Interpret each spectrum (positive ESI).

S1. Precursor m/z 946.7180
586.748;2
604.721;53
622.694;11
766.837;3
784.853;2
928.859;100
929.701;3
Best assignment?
Ion formula C52H100NO13+; adduct and structure open. A better scan would help confirm this. Much of the strong signal is not assigned to this ion. Elutes at 3624 s.

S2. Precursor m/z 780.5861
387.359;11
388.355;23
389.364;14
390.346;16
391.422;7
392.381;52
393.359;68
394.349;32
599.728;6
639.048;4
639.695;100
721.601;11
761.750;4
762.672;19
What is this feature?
Best ion formula, uncertain: C45H83NO7P+. A better scan would help confirm this. Elutes at 3634 s.

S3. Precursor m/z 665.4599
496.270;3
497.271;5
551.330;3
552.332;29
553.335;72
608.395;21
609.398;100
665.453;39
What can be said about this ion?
Ion formula C42H64O4P+; adduct and structure open. The selected precursor is its M+2 isotope peak. Elutes at 3639 s.

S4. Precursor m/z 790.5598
120.966;2
125.000;3
146.982;2
164.009;3
167.979;3
184.073;100 <C5H15NO4P+>
185.077;26
186.078;17
187.081;3
441.237;3
506.262;3
649.516;8 <C36H74O7P+>
731.500;2
747.492;3
Annotation?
Tentatively the lipid PS 36:1 (C42H80NO10P, [M+H]+). The call may need more than this one scan. Elutes at 3644 s.

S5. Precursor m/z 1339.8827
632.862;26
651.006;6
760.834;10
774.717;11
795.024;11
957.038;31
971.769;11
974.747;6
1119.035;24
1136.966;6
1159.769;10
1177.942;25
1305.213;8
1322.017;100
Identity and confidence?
Best ion formula, uncertain: C68H127N2O23+. Another ion of the same compound would help confirm this. Much of the strong signal is not assigned to this ion. Elutes at 3658 s.

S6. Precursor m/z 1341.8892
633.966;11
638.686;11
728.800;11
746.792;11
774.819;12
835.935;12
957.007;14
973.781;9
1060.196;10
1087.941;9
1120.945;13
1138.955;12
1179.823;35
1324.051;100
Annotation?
Best ion formula, uncertain: C67H122KN12O13+. Much of the strong signal is not assigned to this ion. Elutes at 3658 s.

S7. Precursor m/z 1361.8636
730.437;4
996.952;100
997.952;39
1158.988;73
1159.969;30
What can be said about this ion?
Best ion formula, uncertain: C68H126N2NaO23+. A better scan would help confirm this. Elutes at 3660 s.

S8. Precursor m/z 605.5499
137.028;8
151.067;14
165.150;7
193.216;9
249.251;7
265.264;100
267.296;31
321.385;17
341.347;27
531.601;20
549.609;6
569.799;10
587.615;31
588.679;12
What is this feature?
Ion formula C39H73O4+; adduct and structure open. A better scan would help confirm this. Elutes at 3662 s.

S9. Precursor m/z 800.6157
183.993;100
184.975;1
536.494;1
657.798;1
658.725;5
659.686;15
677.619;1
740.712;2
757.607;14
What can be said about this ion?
Best ion formula, uncertain: C45H87NO8P+. Elutes at 3665 s.

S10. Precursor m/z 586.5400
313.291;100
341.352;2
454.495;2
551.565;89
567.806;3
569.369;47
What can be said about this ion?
Best ion formula, uncertain: C35H72NO5+. A better scan would help confirm this. Much of the strong signal is not assigned to this ion. Elutes at 3682 s.

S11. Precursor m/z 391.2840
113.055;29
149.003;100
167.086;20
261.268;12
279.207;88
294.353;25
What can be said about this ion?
Best ion formula, uncertain: C24H39O4+. Much of the strong signal is not assigned to this ion. Elutes at 3683 s.

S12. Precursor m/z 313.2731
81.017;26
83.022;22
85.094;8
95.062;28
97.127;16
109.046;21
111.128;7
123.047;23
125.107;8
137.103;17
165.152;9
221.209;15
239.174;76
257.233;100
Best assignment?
Ion formula C19H37O3+; adduct and structure open. A better scan would help confirm this. Much of the strong signal is not assigned to this ion. Elutes at 3687 s.

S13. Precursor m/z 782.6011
95.085;4
146.982;25
184.074;73 <C5H15NO4P+>
294.316;4
295.319;5
389.306;51 <C25H41O3+>
390.309;100
391.312;69
392.292;12 <C20H43NO4P+>
393.296;18
394.299;9
577.519;12 <C37H69O4+>
599.500;28 <C39H67O4+>
723.490;17
Annotation?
Best ion formula, uncertain: C45H85NO7P+. A better scan would help confirm this. Elutes at 3687 s.

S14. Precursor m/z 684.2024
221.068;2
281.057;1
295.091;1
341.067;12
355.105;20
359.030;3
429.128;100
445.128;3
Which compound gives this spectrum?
Reads as siloxane background ion. A better scan would help confirm this. Elutes at 3694 s.

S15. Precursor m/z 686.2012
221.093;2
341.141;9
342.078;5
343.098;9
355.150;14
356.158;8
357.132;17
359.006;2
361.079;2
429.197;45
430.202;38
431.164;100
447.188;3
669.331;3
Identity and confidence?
Reads as siloxane background ion. A better scan would help confirm this. Elutes at 3695 s.

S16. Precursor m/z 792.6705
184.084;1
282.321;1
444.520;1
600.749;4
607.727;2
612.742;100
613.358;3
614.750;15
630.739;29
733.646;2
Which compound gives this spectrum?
Ion formula C48H90NO7+; adduct and structure open. A better scan would help confirm this. Much of the strong signal is not assigned to this ion. Elutes at 3700 s.

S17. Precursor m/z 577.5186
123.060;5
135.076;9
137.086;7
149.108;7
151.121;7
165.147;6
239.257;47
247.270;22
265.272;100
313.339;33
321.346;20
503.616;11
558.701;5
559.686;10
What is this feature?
Ion formula C37H69O4+; adduct and structure open. A better scan would help confirm this. Much of the strong signal is not assigned to this ion. Elutes at 3700 s.

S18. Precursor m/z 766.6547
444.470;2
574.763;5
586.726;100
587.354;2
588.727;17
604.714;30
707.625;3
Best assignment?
Ion formula C46H88NO7+; adduct and structure open. A better scan would help confirm this. Much of the strong signal is not assigned to this ion. Elutes at 3701 s.

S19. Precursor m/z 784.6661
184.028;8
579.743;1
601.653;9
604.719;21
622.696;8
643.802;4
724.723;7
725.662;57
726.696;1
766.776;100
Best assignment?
Best ion formula, uncertain: C46H90NO8+. Much of the strong signal is not assigned to this ion. Elutes at 3704 s.

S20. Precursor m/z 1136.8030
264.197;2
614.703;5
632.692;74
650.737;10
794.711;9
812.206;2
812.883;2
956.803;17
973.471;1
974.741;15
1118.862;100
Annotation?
Best ion formula, uncertain: C60H114NO18+. Another ion of the same compound would help confirm this. Elutes at 3709 s.

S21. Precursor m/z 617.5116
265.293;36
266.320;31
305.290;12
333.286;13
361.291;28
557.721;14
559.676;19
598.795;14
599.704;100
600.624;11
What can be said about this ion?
Ion formula C37H70NaO5+; adduct and structure open. A better scan would help confirm this. Elutes at 3714 s.

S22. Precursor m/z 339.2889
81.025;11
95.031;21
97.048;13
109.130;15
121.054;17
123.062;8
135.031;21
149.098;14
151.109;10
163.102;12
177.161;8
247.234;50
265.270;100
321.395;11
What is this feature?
Ion formula C21H39O3+; adduct and structure open. A better scan would help confirm this. Much of the strong signal is not assigned to this ion. Elutes at 3716 s.

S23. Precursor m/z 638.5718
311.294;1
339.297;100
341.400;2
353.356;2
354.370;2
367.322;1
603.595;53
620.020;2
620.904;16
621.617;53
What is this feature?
Best ion formula, uncertain: C39H76NO5+. A better scan would help confirm this. Much of the strong signal is not assigned to this ion. Elutes at 3718 s.

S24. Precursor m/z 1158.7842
347.095;2
365.106;1
509.149;2
527.159;3
834.681;3
835.683;1
996.732;58 <C54H103NNaO13+>
997.736;25
998.755;1
1158.785;100 <C60H113NNaO18+ (precursor)>
What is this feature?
[M+Na]+ of C60H113NO18; a weak lead is CCCCCCCCCCCCCC=CC(O)C(COC1OC(CO)C(O)C(OC2OC(CO)C(O)C(O)C2O)C1OC1OC(CO)C(O)C(O)C1O)NC(=O)CCCCCCCCCCCCCCCCCCCCCCC or something close to it. Likely class: Sphingolipids. Elutes at 3719 s.
Possible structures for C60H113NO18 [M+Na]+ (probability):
- 0.33 CCCCCCCCCCCCCC=CC(O)C(COC1OC(CO)C(O)C(OC2OC(CO)C(O)C(O)C2O)C1OC1OC(CO)C(O)C(O)C1O)NC(=O)CCCCCCCCCCCCCCCCCCCCCCC
- 0.09 CCCCCCCCCCCCCC=CC(O)C(COC1OC(COC2OC(CO)C(OC3OC(CO)C(O)C(O)C3O)C(O)C2O)C(O)C(O)C1O)NC(=O)CCCCCCCCCCCCCCCCCCCCCCC
- 0.07 CCCCCCCCCCCCCC=CC(O)C(COC1OC(CO)C(OC2OC(CO)C(OC3OC(CO)C(O)C(O)C3O)C(O)C2O)C(O)C1O)NC(=O)CCCCCCCCCCCCCCCCCCCCCCC
- 0.05 iGb3Cer d18:1/24:0, CCCCCCCCCCCCCC=CC(O)C(COC1OC(CO)C(OC2OC(CO)C(O)C(OC3OC(CO)C(O)C(O)C3O)C2O)C(O)C1O)NC(=O)CCCCCCCCCCCCCCCCCCCCCCC
- 0.46 other

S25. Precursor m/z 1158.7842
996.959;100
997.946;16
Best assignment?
Best ion formula, uncertain: C60H113NNaO18+. A better scan would help confirm this. Elutes at 3719 s.

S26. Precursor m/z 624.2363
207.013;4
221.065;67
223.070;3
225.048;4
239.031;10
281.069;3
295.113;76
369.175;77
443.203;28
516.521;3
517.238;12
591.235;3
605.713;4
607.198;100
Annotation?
Reads as siloxane background ion. A better scan would help confirm this. Elutes at 3722 s.

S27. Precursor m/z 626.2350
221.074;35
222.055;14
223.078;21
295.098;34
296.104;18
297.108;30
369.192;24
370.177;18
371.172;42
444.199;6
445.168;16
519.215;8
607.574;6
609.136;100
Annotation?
Reads as siloxane background ion. A better scan would help confirm this. Elutes at 3722 s.

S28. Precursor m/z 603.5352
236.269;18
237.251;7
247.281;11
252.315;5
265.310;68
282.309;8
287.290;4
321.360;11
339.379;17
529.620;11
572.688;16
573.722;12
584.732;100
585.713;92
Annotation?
Ion formula C39H71O4+; adduct and structure open. A better scan would help confirm this. Much of the strong signal is not assigned to this ion. Elutes at 3724 s.

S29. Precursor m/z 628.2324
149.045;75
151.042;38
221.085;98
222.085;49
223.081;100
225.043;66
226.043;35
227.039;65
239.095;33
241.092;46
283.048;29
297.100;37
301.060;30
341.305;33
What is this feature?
Formula: undetermined. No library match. Elutes at 3725 s.

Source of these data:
Sample origin: Homo sapiens
Mass spectrometer: LTQ Orbitrap Velos
Material: primary lung fibroblasts
Treatment: mock infection (no virus)
Method: lipidomics LC-MS/MS, positive mode, HSS T3, LTQ Orbitrap Velos
Time: 24 h
Project: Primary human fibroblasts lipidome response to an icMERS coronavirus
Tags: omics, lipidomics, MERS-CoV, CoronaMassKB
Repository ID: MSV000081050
